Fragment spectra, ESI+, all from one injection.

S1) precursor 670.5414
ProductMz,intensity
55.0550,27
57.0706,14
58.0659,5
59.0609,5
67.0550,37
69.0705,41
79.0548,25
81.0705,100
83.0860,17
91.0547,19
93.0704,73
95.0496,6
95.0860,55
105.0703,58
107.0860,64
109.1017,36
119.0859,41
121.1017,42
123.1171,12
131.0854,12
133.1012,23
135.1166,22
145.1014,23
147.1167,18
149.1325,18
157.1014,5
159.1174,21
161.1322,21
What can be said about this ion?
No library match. Formula: undetermined. Small ions: 159.1174 C12H15+, 157.1014 C12H13+, 149.1325 C11H17+, 147.1167 C11H15+, 145.1014 C11H13+, 131.0854 C10H11+, 123.1171 C9H15+, 119.0859 C9H11+, 109.1017 C8H13+, 107.0860 C8H11+, 105.0703 C8H9+, 95.0860 C7H11+, 95.0496 C6H7O+, 93.0704 C7H9+, 91.0547 C7H7+, 83.0860 C6H11+, 79.0548 C6H7+, 59.0609 C2H7N2+. Often a marker: 91.0547 (benzyl or tropylium); isomers are possible. Observed at 492 s.

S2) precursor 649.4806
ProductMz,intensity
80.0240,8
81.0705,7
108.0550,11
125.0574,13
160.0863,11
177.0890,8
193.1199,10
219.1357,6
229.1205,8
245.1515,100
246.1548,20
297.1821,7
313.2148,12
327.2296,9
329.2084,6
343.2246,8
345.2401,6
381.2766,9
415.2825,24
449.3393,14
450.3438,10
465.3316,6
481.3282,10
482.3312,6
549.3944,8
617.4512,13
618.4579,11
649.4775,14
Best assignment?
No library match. Formula: undetermined. Small ions: 81.0705 C6H9+, 80.0240 C3H2N3+. Observed at 492 s.

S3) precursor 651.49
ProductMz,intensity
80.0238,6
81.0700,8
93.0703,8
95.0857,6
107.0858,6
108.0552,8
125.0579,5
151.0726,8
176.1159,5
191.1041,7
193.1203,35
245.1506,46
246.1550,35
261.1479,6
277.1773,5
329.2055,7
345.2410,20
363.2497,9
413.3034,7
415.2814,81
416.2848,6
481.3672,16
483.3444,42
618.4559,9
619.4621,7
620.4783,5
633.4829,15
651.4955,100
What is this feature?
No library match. Formula: undetermined. Small ions: 107.0858 C8H11+, 95.0857 C7H11+, 93.0703 C7H9+, 81.0700 C6H9+. Observed at 492 s.

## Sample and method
Sample origin: Euphorbiaceae
Mass spectrometer: Q-Exactive Plus
Preparation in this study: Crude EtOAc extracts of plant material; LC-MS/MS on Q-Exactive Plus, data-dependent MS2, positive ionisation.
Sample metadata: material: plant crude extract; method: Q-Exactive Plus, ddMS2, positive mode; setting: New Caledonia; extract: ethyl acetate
Project: New Caledonian Euphorbiaceae part2
